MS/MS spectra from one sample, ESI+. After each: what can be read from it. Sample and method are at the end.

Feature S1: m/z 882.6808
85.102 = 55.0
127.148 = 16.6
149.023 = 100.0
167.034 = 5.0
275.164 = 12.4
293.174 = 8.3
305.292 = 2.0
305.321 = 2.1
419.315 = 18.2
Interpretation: Low-mass fragments fit 127.148 C9H19+, 85.102 C6H13+. Formula: undetermined. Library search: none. tR 6.5 min.

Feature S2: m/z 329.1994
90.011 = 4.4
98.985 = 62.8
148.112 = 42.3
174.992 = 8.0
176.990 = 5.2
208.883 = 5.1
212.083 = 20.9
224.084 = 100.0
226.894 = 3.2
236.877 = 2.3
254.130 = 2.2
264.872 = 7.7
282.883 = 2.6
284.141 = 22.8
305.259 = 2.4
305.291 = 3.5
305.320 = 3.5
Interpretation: Precursor loses C2H7N to 284.141. Low-mass fragments fit 148.112 C10H14N+. Formula: undetermined. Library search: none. tR 6.6 min.

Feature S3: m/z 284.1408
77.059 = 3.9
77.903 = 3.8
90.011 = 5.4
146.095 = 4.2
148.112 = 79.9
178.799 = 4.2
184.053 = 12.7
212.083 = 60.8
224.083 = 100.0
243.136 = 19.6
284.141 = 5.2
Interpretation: Tentatively Metolachlor, CCc1cccc(C)c1N(C(=O)CCl)C(C)COC or a related isomer (C15H22ClNO2, [M+H]+). (p = 0.64). tR 6.6 min.
Chance of each structure for C15H22ClNO2 [M+H]+: CCc1cccc(C)c1N(COC(C)C)C(=O)CCl, p=0.26 | Metolachlor, CCc1cccc(C)c1N(C(=O)CCl)C(C)COC, p=0.09 | other, p=0.65
Annotated peaks: 284.141 precursor | 224.083 C12H15ClNO+ | 212.083 C11H15ClNO+ | 184.053 C9H11ClNO+ | 148.112 C10H14N+ | 90.011 C3H5ClN+

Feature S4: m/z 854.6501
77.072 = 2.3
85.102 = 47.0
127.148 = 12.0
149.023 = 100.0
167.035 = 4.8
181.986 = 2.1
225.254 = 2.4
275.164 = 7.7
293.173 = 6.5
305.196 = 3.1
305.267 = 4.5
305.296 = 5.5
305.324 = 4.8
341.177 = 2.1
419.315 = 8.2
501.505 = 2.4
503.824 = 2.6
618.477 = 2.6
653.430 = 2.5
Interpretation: Likely formula C26H42O4 ([2M+NH4]+, ion C52H88NO8+). This ion alone may not settle the call. (p = 0.84). tR 6.6 min.
Annotated peaks: 419.315 C26H43O4+ | 275.164 C17H23O3+ | 167.035 C8H7O4+ | 149.023 C8H5O3+ | 127.148 C9H19+ | 85.102 C6H13+

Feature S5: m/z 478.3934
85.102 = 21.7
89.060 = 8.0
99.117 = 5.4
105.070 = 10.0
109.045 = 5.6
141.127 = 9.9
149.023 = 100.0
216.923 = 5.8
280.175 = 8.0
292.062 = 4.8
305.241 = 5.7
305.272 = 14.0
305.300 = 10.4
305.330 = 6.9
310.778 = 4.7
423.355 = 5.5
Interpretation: Low-mass fragments fit 141.127 C9H17O+, 105.070 C8H9+, 99.117 C7H15+, 89.060 C4H9O2+, 85.102 C6H13+. Formula: undetermined. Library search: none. tR 6.7 min.

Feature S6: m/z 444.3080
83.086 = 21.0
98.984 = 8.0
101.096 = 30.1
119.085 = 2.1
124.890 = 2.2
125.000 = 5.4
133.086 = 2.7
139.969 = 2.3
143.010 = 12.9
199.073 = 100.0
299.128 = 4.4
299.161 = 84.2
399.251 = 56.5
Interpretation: Likely formula C20H43O7P ([M+NH4]+, ion C20H47NO7P+). (p = 0.84). tR 6.7 min.
Chance of each structure for C20H43O7P [M+NH4]+: CCCCCCOCCOP(=O)(OCCOCCCC)OCCOCCCC (in silico), p=0.10 | other, p=0.90
Annotated peaks: 399.251 C18H40O7P+ | 299.161 C12H28O6P+ | 199.073 C6H16O5P+ | 143.010 C2H8O5P+ | 125.000 C2H6O4P+ | 101.096 C6H13O+ | 98.984 H4O4P+ | 83.086 C6H11+

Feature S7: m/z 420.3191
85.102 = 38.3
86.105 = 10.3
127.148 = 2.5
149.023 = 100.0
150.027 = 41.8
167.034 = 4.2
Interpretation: Likely formula C26H42O4 ([M+H]+, ion C26H43O4+). What was isolated is the M+1 isotope of that ion. (p = 0.86). tR 6.7 min.

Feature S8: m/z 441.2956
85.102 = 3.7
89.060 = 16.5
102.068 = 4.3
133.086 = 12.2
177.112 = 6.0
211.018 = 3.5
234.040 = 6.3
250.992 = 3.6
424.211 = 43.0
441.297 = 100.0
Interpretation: Best ion formula, uncertain: C26H42NaO4+. This ion alone may not settle the call. tR 6.8 min.

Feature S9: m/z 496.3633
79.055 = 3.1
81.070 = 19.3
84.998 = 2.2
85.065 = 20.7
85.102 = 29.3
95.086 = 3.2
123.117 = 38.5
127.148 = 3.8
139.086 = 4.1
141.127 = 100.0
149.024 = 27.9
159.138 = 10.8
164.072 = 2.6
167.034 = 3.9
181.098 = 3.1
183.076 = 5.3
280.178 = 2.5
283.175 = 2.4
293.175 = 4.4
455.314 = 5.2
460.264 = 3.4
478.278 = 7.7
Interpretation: Best ion formula, uncertain: C28H50NO6+. (p = 0.72). tR 6.8 min.
Annotated peaks: 293.175 C17H25O4+ | 159.138 C9H19O2+ | 149.024 C8H5O3+ | 141.127 C9H17O+ | 123.117 C9H15+ | 85.102 C6H13+ | 85.065 C5H9O+ | 81.070 C6H9+

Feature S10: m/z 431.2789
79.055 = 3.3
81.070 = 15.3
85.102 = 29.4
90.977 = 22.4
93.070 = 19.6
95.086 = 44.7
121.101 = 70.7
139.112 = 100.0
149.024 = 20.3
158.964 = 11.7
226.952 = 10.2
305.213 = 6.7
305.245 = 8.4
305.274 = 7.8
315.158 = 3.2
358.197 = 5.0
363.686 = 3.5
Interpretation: Low-mass fragments fit 139.112 C9H15O+, 121.101 C9H13+, 95.086 C7H11+, 93.070 C7H9+, 85.102 C6H13+, 81.070 C6H9+. Candidate ion formulas, none certain: C24H40NaO5+ (score 0.18, explains 71%). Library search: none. tR 6.9 min.

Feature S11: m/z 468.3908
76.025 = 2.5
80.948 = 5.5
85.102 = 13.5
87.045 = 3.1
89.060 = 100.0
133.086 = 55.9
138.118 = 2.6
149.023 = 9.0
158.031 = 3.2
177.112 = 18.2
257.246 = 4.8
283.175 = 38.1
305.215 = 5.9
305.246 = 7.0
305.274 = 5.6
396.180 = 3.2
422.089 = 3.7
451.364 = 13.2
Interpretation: Likely formula C24H50O7 ([M+NH4]+, ion C24H54NO7+). (p = 0.82). tR 6.9 min.
Chance of each structure for C24H50O7 [M+NH4]+: Hexaethylene glycol monododecyl ether, CCCCCCCCCCCCOCCOCCOCCOCCOCCOCCO, p=0.38 | CCCCCCCCCCC(C)OCCOCCOCCOCCOCCOCCO (in silico), p=0.05 | other, p=0.57
Annotated peaks: 451.364 C24H51O7+ | 283.175 C12H27O7+ | 85.102 C6H13+

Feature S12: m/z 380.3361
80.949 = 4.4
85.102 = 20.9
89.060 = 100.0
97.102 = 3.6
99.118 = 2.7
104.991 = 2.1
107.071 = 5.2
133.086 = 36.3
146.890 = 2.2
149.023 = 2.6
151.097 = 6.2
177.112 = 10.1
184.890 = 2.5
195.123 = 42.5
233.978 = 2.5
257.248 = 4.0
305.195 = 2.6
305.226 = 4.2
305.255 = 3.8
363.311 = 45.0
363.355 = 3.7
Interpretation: Likely 3,6,9,12-Tetraoxatetracosan-1-ol, CCCCCCCCCCCCOCCOCCOCCOCCO or a close isomer (C20H42O5, [M+NH4]+). (p = 0.72). tR 7.0 min.
Chance of each structure for C20H42O5 [M+NH4]+: 3,6,9,12-Tetraoxatetracosan-1-ol, CCCCCCCCCCCCOCCOCCOCCOCCO, p=0.72 | 2-[2-[2-[2-(3-methylundecoxy)ethoxy]ethoxy]ethoxy]ethanol, CCCCCCCCC(C)CCOCCOCCOCCOCCO, p=0.06 | other, p=0.22
Annotated peaks: 363.311 C20H43O5+ | 195.123 C8H19O5+ | 151.097 C6H15O4+ | 107.071 C4H11O3+ | 85.102 C6H13+

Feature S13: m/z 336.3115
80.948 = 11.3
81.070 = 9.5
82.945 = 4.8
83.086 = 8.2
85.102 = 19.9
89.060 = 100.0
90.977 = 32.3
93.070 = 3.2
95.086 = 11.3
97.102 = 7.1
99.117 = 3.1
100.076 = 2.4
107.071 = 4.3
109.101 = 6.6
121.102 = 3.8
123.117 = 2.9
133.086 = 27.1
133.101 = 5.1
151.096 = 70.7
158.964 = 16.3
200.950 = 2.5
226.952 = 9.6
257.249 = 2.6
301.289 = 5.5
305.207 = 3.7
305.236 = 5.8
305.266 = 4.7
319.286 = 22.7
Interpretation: Tentatively Triethylene Glycol Monododecyl Ether, CCCCCCCCCCCCOCCOCCOCCO or a related isomer (C18H38O4, [M+NH4]+). (p = 0.70). tR 7.0 min.
Chance of each structure for C18H38O4 [M+NH4]+: Triethylene Glycol Monododecyl Ether, CCCCCCCCCCCCOCCOCCOCCO, p=0.70 | other, p=0.30
Annotated peaks: 319.286 C18H39O4+ | 151.096 C6H15O4+ | 133.101 C10H13+ | 109.101 C8H13+ | 107.071 C4H11O3+ | 97.102 C7H13+ | 95.086 C7H11+ | 85.102 C6H13+ | 83.086 C6H11+ | 81.070 C6H9+

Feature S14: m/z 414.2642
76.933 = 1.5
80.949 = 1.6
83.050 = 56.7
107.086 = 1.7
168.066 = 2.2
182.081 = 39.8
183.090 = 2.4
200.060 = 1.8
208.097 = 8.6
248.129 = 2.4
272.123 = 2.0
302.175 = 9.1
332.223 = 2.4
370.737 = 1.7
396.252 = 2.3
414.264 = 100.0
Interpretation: Tentatively 10-Ketone piericidin A, CC=C(C)C(=O)C(C)C=C(C)C=CCC(C)=CCc1[nH]c(OC)c(OC)c(=O)c1C or a related isomer (C25H35NO4, [M+H]+). Class: Prenol lipids. (p = 0.51). tR 7.0 min.
Chance of each structure: 10-Ketone piericidin A, CC=C(C)C(=O)C(C)C=C(C)C=CCC(C)=CCc1[nH]c(OC)c(OC)c(=O)c1C as [M+H]+, p=0.43 | Piericidin C1, COc1nc(CC=C(C)CC=CC(C)=CC(C)C(O)C2(C)OC2C)c(C)c(O)c1OC as [M+H-H2O]+, p=0.05 | other, p=0.52
Annotated peaks: 414.264 precursor | 396.252 C25H34NO3+ | 332.223 C20H30NO3+ | 302.175 C18H24NO3+ | 248.129 C14H18NO3+ | 208.097 C11H14NO3+ | 182.081 C9H12NO3+ | 83.050 C5H7O+

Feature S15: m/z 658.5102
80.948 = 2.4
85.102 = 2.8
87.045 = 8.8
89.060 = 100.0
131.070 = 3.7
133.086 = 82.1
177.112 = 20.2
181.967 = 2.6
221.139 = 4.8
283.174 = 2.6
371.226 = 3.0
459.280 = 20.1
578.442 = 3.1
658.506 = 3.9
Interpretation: Likely formula C33H68O11 ([M+NH4]+, ion C33H72NO11+). (p = 0.78). tR 7.0 min.
Chance of each structure for C33H68O11 [M+NH4]+: C13-Alcohol-10-ethoxylate, CCCCCCCCCCCCCOCCOCCOCCOCCOCCOCCOCCOCCOCCOCCO, p=0.23 | CCCCCCCCCCCC(C)OCCOCCOCCOCCOCCOCCOCCOCCOCCOCCO, p=0.20 | CC(C)CCCCCCCCCCOCCOCCOCCOCCOCCOCCOCCOCCOCCOCCO, p=0.05 | other, p=0.52
Annotated peaks: 658.506 precursor | 459.280 C20H43O11+ | 221.139 C10H21O5+ | 177.112 C8H17O4+ | 133.086 C6H13O3+ | 89.060 C4H9O2+ | 87.045 C4H7O2+

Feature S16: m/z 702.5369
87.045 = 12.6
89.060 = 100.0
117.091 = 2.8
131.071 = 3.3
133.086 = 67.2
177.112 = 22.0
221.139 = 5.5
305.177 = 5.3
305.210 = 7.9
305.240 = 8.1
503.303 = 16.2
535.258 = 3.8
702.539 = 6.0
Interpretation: Likely formula C35H72O12 ([M+NH4]+, ion C35H76NO12+). (p = 0.86). tR 7.0 min.
Chance of each structure for C35H72O12 [M+NH4]+: CCCCCCCCCCCCCOCCOCCOCCOCCOCCOCCOCCOCCOCCOCCOCCO, p=0.46 | CC(C)CCCCCCCCCCOCCOCCOCCOCCOCCOCCOCCOCCOCCOCCOCCO, p=0.04 | other, p=0.50
Annotated peaks: 702.539 precursor | 305.210 C19H29O3+ | 221.139 C10H21O5+ | 177.112 C8H17O4+ | 133.086 C6H13O3+ | 89.060 C4H9O2+ | 87.045 C4H7O2+

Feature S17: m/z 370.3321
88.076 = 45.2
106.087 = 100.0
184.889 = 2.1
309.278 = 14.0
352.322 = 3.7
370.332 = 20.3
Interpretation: Likely the lipid FA 18:1 amide of diethanolamine (C22H43NO3, [M+H]+). (p = 0.77). tR 7.0 min.
Annotated peaks: 370.332 precursor | 309.278 C20H37O2+ | 106.087 C4H12NO2+ | 88.076 C4H10NO+

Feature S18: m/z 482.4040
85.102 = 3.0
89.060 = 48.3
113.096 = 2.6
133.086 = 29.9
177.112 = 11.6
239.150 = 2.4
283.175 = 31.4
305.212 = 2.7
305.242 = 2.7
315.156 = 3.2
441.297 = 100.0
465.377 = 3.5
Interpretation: Likely formula C25H52O7 ([M+NH4]+, ion C25H56NO7+). (p = 0.94). tR 7.1 min.
Chance of each structure for C25H52O7 [M+NH4]+: CCCCCCCCCCCCCOCCOCCOCCOCCOCCOCCO, p=0.22 | CCCCCCCCCCCC(C)OCCOCCOCCOCCOCCOCCO (in silico), p=0.06 | other, p=0.72
Annotated peaks: 283.175 C12H27O7+

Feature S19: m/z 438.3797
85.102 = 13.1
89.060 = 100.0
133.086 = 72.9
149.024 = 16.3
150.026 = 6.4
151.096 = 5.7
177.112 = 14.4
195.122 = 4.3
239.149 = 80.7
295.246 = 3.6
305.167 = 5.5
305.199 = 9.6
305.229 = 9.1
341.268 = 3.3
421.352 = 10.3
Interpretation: Likely formula C23H48O6 ([M+NH4]+, ion C23H52NO6+). (p = 0.87). tR 7.1 min.
Chance of each structure for C23H48O6 [M+NH4]+: 2-[2-[2-[2-(2-tridecoxyethoxy)ethoxy]ethoxy]ethoxy]ethanol, CCCCCCCCCCCCCOCCOCCOCCOCCOCCO, p=0.13 | CCCCCCCCCCCC(C)OCCOCCOCCOCCOCCO (in silico), p=0.08 | CCCCCCCC(CCCCC)OCCOCCOCCOCCOCCO, p=0.03 | other, p=0.76
Annotated peaks: 421.352 C23H49O6+ | 239.149 C10H23O6+ | 151.096 C6H15O4+ | 85.102 C6H13+

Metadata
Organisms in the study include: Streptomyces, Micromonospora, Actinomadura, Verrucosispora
MS platform: Q Exactive
Study design: Marine actinomycete strains isolated from sediments were cultured under identical conditions and their ethyl acetate crude extracts profiled by untargeted LC-MS/MS. The study compares metabolite profiles across strains and genera to assess the influence of taxonomy.
Extract: ethyl acetate
Medium: medium A1
Material: bacterial culture crude extract
Method: Q Exactive, C18, positive mode
Strain: PTE-073
Time: 7 days
Project: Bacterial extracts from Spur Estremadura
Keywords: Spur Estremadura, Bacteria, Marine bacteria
